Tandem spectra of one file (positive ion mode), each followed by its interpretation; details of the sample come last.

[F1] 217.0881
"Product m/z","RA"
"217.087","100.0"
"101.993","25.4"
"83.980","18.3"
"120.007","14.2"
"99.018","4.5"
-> Ion formula probably C13H13O3+. A better scan would help confirm this. Observed at 0.3 min.

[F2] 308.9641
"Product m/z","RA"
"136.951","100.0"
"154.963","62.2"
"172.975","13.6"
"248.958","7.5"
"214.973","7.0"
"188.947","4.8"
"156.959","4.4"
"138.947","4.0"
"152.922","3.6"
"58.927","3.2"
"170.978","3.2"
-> Likely inorganic or metal-containing ion. (p = 0.80). Observed at 0.4 min.

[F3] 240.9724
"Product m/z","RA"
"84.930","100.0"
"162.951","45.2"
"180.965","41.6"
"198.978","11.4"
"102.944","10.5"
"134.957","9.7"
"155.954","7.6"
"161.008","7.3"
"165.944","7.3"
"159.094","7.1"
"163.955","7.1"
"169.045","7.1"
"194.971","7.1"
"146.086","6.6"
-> Likely inorganic or metal-containing ion. (p = 0.80). Observed at 0.8 min.

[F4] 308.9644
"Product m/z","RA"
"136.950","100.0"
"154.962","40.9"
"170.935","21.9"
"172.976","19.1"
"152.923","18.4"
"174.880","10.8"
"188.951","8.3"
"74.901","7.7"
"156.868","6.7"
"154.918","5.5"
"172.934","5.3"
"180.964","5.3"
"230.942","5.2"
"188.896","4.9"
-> Likely inorganic or metal-containing ion. (p = 0.80). Observed at 1.5 min.

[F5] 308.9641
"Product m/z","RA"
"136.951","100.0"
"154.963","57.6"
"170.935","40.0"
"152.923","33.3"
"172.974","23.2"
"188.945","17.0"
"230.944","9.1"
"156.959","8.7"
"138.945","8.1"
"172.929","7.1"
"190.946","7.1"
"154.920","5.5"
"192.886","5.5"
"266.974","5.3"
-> Likely inorganic or metal-containing ion. (p = 0.80). Observed at 1.9 min.

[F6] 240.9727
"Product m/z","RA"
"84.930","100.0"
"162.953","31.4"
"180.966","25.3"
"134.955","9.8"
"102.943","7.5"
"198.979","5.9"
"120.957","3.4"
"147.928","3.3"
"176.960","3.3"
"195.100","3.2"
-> Likely inorganic or metal-containing ion. (p = 0.80). Observed at 2.0 min.

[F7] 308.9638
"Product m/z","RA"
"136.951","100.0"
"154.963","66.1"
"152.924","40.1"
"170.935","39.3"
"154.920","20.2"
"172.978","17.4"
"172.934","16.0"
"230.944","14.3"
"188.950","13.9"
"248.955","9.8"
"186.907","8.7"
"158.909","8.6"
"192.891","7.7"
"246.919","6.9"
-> Likely inorganic or metal-containing ion. (p = 0.80). Observed at 2.5 min.

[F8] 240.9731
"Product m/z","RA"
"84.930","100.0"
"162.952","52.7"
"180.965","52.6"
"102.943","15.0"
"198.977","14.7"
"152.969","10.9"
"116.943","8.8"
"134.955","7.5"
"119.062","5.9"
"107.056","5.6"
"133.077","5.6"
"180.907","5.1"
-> Likely inorganic or metal-containing ion. (p = 0.80). Observed at 2.8 min.

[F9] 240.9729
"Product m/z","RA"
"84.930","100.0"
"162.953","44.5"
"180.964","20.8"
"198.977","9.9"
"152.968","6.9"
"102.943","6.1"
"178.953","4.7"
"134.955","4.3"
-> Likely inorganic or metal-containing ion. (p = 0.80). Observed at 3.3 min.

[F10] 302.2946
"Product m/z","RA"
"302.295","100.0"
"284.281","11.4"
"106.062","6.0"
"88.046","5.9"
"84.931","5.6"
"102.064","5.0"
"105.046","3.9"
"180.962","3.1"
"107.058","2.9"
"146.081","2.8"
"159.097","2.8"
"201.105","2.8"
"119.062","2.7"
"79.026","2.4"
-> Mass differences fit H2O to 284.281. No confident formula. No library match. Observed at 4.4 min.

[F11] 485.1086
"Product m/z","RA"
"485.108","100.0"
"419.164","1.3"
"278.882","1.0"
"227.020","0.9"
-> Ion formula probably C22H22NaO11+. A better scan would help confirm this. Observed at 6.4 min.

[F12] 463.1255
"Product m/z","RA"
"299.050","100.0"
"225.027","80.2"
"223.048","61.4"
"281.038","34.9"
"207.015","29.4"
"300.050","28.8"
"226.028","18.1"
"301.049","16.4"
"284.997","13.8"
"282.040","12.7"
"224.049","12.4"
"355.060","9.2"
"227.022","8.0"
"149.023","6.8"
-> Candidate ion formulas, none certain: C16H24N4O10P+ 0.09. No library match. Observed at 6.4 min.

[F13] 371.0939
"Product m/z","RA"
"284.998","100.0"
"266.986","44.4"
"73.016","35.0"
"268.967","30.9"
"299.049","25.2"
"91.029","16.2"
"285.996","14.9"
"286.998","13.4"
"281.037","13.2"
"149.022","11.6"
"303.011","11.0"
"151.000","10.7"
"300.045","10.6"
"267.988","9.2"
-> Likely iron adduct ion: FeC14H23N2O6+. A better scan would help confirm this. (p = 0.73). Observed at 7.2 min.

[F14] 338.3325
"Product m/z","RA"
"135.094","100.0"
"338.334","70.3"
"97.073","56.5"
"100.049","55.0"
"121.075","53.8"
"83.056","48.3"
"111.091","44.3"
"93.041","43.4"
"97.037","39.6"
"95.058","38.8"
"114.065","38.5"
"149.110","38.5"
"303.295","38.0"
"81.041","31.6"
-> No confident formula. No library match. Observed at 8.0 min.

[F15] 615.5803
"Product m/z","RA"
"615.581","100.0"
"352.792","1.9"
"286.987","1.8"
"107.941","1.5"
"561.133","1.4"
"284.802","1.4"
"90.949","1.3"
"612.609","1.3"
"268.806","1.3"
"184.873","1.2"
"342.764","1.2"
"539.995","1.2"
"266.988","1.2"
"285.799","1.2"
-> Likely inorganic or metal-containing ion. A better scan would help confirm this. (p = 0.78). Observed at 9.2 min.

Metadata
Source given for the study: Rivulariaceae
Mass spectrometer: maXis
Method: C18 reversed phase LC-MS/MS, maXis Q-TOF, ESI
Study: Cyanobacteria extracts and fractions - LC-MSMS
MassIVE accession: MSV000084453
